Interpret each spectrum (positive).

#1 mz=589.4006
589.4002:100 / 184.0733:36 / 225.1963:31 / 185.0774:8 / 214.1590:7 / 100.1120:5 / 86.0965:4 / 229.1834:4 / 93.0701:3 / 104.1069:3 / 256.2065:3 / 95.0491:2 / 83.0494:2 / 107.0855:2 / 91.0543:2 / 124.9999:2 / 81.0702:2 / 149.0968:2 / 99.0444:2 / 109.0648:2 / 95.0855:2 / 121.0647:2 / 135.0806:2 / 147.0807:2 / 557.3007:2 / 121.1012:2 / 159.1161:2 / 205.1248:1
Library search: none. Ranked ion formulas (unconfirmed): C27H62N2O7PS+ (score 0.09, explains 100%). Fragments with one fitting formula: 107.0855 C8H11+, 104.1069 C5H14NO+, 100.1120 C6H14N+, 99.0444 C5H7O2+, 95.0491 C6H7O+, 93.0701 C7H9+, 91.0543 C7H7+, 86.0965 C5H12N+, 83.0494 C5H7O+, 81.0702 C6H9+. tR 507 s.

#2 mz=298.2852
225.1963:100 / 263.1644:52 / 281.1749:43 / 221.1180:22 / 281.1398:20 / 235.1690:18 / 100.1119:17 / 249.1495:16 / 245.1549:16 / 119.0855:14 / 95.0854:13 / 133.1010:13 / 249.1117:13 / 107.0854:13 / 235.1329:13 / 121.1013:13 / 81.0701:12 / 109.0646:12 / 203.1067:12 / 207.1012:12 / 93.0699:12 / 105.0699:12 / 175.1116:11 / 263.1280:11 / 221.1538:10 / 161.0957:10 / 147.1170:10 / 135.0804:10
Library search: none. No formula scored well. Fragments with one fitting formula: 100.1119 C6H14N+, 95.0854 C7H11+, 93.0699 C7H9+, 81.0701 C6H9+. tR 506 s.

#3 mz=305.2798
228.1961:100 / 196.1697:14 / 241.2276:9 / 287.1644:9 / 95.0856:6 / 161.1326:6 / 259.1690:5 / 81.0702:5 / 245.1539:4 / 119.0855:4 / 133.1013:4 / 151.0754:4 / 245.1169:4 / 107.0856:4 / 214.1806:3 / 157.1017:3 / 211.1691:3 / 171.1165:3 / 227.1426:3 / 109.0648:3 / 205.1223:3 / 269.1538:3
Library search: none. Ranked ion formulas (unconfirmed): C16H37N2O3+ (score 0.12, explains 61%). Fragments with one fitting formula: 95.0856 C7H11+, 81.0702 C6H9+. tR 505 s.

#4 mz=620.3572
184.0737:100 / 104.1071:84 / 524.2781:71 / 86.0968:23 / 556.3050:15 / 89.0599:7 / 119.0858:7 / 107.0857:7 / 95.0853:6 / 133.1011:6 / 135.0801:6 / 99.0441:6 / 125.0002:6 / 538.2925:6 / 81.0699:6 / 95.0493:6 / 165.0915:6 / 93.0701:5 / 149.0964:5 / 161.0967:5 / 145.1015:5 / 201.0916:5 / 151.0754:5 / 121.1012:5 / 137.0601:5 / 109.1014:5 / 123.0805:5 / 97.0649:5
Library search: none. No formula scored well. Fragments with one fitting formula: 165.0915 C10H13O2+, 151.0754 C9H11O2+, 149.0964 C10H13O+, 145.1015 C11H13+, 137.0601 C8H9O2+, 133.1011 C10H13+, 121.1012 C9H13+, 119.0858 C9H11+, 107.0857 C8H11+, 104.1071 C5H14NO+, 99.0441 C5H7O2+, 95.0853 C7H11+, 95.0493 C6H7O+, 93.0701 C7H9+, 89.0599 C4H9O2+, 86.0968 C5H12N+, 81.0699 C6H9+. Commonly read as 104.1071 (choline), though other structures fit. tR 501 s.

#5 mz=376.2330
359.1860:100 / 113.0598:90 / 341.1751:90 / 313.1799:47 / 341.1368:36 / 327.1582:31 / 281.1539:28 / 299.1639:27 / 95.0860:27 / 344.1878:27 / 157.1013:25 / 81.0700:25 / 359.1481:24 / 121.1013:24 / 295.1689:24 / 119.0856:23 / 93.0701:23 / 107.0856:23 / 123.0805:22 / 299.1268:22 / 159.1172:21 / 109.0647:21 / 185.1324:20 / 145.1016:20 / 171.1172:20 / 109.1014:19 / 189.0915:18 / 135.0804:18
Tentative composition C18H34NO7+. The call may need more than this one scan. Estimated probability 0.52. tR 512 s.
Assigned peaks: 189.0915 C12H13O2+ | 185.1324 C14H17+ | 171.1172 C13H15+ | 159.1172 C12H15+ | 157.1013 C12H13+ | 145.1016 C11H13+ | 135.0804 C9H11O+ | 123.0805 C8H11O+ | 121.1013 C9H13+ | 119.0856 C9H11+ | 113.0598 C6H9O2+ | 109.1014 C8H13+ | 109.0647 C7H9O+ | 107.0856 C8H11+ | 95.0860 C7H11+ | 93.0701 C7H9+ | 81.0700 C6H9+

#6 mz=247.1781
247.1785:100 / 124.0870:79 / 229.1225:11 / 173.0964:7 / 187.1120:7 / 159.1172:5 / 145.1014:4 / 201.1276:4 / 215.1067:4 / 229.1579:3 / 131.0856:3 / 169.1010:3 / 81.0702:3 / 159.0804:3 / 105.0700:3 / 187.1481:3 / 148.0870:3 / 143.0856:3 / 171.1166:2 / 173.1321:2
Tentative composition C13H24N2NaO+. Another ion of the same compound would help confirm this. tR 506 s.

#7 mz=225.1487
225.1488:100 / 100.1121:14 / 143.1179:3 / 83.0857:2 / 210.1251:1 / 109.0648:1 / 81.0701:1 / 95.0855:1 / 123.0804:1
Composition C13H21O3+; not identified further. This scan alone may not settle the call. tR 502 s.

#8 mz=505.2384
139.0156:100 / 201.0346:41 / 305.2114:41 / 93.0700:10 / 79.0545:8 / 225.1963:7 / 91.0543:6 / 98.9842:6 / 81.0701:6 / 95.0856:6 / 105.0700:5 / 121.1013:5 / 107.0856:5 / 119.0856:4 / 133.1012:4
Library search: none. No formula scored well. Fragments with one fitting formula: 95.0856 C7H11+, 93.0700 C7H9+, 91.0543 C7H7+, 81.0701 C6H9+, 79.0545 C6H7+. tR 504 s.

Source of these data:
Source given for the study: Ocean Environmental Samples
Mass spectrometer: Q Exactive
Study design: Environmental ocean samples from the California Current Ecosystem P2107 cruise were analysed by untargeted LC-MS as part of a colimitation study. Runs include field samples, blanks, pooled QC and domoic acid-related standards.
Method: Q Exactive
Title: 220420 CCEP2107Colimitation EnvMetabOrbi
